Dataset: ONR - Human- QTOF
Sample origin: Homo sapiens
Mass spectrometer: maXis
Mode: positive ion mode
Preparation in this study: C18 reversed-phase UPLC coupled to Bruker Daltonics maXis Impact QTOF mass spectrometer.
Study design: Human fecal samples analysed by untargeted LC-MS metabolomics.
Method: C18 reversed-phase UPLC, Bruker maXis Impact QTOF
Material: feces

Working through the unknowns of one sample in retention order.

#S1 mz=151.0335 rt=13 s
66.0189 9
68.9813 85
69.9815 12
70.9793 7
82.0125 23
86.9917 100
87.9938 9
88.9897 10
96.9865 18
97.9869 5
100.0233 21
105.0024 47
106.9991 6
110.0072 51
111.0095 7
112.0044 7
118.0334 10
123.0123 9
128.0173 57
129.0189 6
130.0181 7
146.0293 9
Probably not a sample metabolite as such: magnesium adduct ion, MgC5H7N2O2+.

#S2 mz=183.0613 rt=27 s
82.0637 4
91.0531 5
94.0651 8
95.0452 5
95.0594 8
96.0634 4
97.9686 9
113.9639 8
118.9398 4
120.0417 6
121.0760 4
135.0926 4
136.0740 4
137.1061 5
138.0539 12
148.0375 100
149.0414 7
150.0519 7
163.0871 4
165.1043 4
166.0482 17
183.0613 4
Small ions: 138.0539 C7H8NO2+.

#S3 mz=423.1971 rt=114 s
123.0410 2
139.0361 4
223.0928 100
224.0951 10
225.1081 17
Tentative composition C20H32NaO8+. Likely class: Macrolides and analogues.
Peak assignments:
- 139.0361 C5H8NaO3+
- 225.1081 C10H18NaO4+

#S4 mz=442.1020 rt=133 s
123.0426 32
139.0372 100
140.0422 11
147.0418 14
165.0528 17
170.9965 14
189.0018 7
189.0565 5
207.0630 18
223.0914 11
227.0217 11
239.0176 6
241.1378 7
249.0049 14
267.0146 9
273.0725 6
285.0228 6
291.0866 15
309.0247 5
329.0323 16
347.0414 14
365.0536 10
Not annotated.

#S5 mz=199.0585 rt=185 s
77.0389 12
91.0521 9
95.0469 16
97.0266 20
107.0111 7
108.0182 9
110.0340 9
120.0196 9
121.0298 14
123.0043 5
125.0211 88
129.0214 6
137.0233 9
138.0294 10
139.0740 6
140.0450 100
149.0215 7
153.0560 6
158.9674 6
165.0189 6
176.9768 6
Likely Syringic acid, COc1cc(C(=O)O)cc(OC)c1O (C9H10O5, [M+H]+). Likely class: Benzene and substituted derivatives.
Peak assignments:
- 97.0266 C5H5O2+
- 125.0211 C6H5O3+ (C3H6O2 lost)
- 138.0294 C7H6O3+•
- 140.0450 C7H8O3+•
- 149.0215 C8H5O3+ (CH6O2 lost)
Candidates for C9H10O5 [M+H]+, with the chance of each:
- Syringic acid, COc1cc(C(=O)O)cc(OC)c1O 0.71
- not listed 0.29

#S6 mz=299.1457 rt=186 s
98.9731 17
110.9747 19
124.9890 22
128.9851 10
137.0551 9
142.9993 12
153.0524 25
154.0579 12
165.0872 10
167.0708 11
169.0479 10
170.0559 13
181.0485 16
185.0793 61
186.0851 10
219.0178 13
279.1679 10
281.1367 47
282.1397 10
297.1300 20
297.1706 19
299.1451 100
Not annotated.

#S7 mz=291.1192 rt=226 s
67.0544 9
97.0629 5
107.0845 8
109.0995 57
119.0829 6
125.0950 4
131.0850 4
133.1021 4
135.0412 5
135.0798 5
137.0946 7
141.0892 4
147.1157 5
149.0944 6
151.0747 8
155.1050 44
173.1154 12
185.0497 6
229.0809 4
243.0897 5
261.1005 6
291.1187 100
Tentative composition C14H20NaO5+.
Peak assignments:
- 67.0544 C5H7+
- 97.0629 C6H9O+
- 107.0845 C8H11+
- 109.0995 C8H13+
- 125.0950 C8H13O+
- 131.0850 C10H11+
- 135.0412 C6H8NaO2+
- 135.0798 C9H11O+
- 137.0946 C9H13O+
- 141.0892 C8H13O2+
- 147.1157 C11H15+
- 149.0944 C10H13O+
- 151.0747 C9H11O2+
- 155.1050 C9H15O2+
- 173.1154 C9H17O3+
- 229.0809 C12H14NaO3+ (C2H6O2 lost)
- 291.1187 precursor

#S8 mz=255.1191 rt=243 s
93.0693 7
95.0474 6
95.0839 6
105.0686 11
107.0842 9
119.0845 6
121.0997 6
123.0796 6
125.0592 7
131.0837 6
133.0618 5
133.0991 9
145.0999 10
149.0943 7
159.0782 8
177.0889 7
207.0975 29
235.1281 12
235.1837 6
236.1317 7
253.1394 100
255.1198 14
Small ions: 145.0999 C11H13+, 133.0991 C10H13+, 131.0837 C10H11+, 119.0845 C9H11+, 105.0686 C8H9+, 95.0839 C7H11+, 93.0693 C7H9+.

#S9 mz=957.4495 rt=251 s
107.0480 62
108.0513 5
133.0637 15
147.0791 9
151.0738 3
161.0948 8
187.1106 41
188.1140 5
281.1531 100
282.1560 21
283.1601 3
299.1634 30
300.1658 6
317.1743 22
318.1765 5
Tentative composition C50H69O18+. This ion alone may not settle the call.

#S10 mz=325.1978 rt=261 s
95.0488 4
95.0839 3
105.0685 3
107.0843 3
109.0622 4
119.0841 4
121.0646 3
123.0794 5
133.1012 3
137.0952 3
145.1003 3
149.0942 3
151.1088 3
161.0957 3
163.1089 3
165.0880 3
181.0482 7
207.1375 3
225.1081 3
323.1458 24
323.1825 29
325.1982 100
Small ions: 145.1003 C11H13+, 121.0646 C8H9O+, 119.0841 C9H11+, 107.0843 C8H11+, 105.0685 C8H9+, 95.0839 C7H11+, 95.0488 C6H7O+.

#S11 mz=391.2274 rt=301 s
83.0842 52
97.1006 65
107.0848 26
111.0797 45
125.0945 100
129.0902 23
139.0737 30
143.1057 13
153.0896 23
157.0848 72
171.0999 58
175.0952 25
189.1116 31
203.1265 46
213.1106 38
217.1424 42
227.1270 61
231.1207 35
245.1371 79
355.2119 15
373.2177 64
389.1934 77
Small ions: 157.0848 C8H13O3+, 143.1057 C8H15O2+, 129.0902 C7H13O2+, 111.0797 C7H11O+, 107.0848 C8H11+, 97.1006 C7H13+, 83.0842 C6H11+.

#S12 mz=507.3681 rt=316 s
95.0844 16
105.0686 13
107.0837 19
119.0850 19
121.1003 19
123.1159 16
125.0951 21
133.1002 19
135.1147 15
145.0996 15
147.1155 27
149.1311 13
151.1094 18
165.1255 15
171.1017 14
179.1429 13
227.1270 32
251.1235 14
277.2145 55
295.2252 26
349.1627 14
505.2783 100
Tentative composition C30H51O6+.
Peak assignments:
- 95.0844 C7H11+
- 105.0686 C8H9+
- 107.0837 C8H11+
- 119.0850 C9H11+
- 121.1003 C9H13+
- 123.1159 C9H15+
- 125.0951 C8H13O+
- 133.1002 C10H13+
- 135.1147 C10H15+
- 145.0996 C11H13+
- 147.1155 C11H15+
- 149.1311 C11H17+
- 151.1094 C10H15O+
- 165.1255 C11H17O+
- 277.2145 C18H29O2+
- 295.2252 C18H31O3+

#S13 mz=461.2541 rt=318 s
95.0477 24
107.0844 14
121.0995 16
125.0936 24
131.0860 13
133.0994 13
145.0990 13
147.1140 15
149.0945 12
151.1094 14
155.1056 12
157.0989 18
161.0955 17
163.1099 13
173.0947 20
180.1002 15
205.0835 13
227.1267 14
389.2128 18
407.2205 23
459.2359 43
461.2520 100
Tentative composition C26H37O7+. This scan alone may not settle the call.
Peak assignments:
- 95.0477 C6H7O+
- 107.0844 C8H11+
- 121.0995 C9H13+
- 133.0994 C10H13+
- 145.0990 C11H13+
- 149.0945 C10H13O+
- 151.1094 C10H15O+
- 155.1056 C9H15O2+
- 157.0989 C12H13+
- 161.0955 C11H13O+
- 163.1099 C11H15O+
- 173.0947 C12H13O+
- 205.0835 C12H13O3+
- 227.1267 C12H19O4+
- 461.2520 precursor

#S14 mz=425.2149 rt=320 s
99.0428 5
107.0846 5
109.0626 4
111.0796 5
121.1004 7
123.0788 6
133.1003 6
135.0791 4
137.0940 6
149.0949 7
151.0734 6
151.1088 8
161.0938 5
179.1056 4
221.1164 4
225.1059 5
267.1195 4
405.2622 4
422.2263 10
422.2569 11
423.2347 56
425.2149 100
Small ions: 149.0949 C10H13O+, 133.1003 C10H13+, 121.1004 C9H13+, 111.0796 C7H11O+, 107.0846 C8H11+.

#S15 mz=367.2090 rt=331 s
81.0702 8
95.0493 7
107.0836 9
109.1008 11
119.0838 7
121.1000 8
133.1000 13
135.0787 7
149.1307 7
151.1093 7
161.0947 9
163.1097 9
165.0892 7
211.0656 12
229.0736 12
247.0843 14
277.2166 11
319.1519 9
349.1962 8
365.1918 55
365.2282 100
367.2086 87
Small ions: 149.1307 C11H17+, 133.1000 C10H13+, 121.1000 C9H13+, 119.0838 C9H11+, 109.1008 C8H13+.

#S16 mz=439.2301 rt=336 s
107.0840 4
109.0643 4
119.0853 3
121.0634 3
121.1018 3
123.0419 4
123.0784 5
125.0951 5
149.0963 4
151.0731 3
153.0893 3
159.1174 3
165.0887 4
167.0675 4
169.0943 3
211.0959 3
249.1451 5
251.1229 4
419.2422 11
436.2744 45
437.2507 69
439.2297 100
Small ions: 125.0951 C8H13O+, 109.0643 C7H9O+, 107.0840 C8H11+.

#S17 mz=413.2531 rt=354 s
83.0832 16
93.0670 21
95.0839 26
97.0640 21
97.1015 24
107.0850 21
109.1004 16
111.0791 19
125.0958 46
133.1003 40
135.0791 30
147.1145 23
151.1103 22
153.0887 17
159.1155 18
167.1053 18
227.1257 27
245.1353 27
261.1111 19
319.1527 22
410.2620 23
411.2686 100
Tentative composition C22H37O7+. This scan alone may not settle the call.
Peak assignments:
- 95.0839 C7H11+
- 97.0640 C6H9O+
- 107.0850 C8H11+
- 109.1004 C8H13+
- 111.0791 C7H11O+
- 125.0958 C8H13O+
- 133.1003 C10H13+
- 135.0791 C9H11O+
- 147.1145 C11H15+
- 151.1103 C10H15O+
- 153.0887 C9H13O2+
- 159.1155 C12H15+
- 167.1053 C10H15O2+
- 227.1257 C12H19O4+
- 245.1353 C12H21O5+

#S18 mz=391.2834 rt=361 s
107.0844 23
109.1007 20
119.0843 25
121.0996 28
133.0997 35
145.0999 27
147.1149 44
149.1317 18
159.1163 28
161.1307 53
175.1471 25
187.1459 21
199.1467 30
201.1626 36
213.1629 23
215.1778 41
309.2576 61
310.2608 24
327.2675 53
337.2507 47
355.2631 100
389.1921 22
Ion formula C24H39O4+; adduct and structure open. Likely class: Steroids and steroid derivatives.
Peak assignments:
- 107.0844 C8H11+
- 109.1007 C8H13+
- 119.0843 C9H11+
- 121.0996 C9H13+
- 133.0997 C10H13+
- 145.0999 C11H13+
- 147.1149 C11H15+
- 149.1317 C11H17+
- 161.1307 C12H17+
- 175.1471 C13H19+
- 187.1459 C14H19+
- 199.1467 C15H19+
- 201.1626 C15H21+
- 213.1629 C16H21+
- 215.1778 C16H23+
- 337.2507 C24H33O+ (3 H2O lost)

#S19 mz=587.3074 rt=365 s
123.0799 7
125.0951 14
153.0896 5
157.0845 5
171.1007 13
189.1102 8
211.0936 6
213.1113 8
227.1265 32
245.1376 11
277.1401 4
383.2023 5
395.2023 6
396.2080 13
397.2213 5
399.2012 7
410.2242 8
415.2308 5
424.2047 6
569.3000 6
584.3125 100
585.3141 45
Small ions: 171.1007 C9H15O3+, 125.0951 C8H13O+, 123.0799 C8H11O+.

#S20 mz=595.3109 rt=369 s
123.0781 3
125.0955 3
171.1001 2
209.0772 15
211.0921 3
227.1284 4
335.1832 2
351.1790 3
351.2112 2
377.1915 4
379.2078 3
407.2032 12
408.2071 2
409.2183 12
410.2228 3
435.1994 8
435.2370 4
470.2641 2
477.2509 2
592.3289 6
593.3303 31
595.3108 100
Small ions: 125.0955 C8H13O+.

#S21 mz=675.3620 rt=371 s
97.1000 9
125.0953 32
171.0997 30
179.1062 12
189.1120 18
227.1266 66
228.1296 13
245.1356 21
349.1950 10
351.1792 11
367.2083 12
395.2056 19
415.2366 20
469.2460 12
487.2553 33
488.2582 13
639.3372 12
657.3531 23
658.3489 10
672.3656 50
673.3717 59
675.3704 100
Losses from the precursor: 2 H2O to 639.3372. Small ions: 125.0953 C8H13O+, 97.1000 C7H13+.

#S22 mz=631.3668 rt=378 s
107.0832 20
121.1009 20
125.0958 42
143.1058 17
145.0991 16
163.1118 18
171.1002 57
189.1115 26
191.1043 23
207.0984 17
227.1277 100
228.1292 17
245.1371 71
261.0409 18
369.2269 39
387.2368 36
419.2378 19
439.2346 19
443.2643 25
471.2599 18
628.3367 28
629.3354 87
Small ions: 171.1002 C9H15O3+, 145.0991 C11H13+, 143.1058 C8H15O2+, 125.0958 C8H13O+, 121.1009 C9H13+.
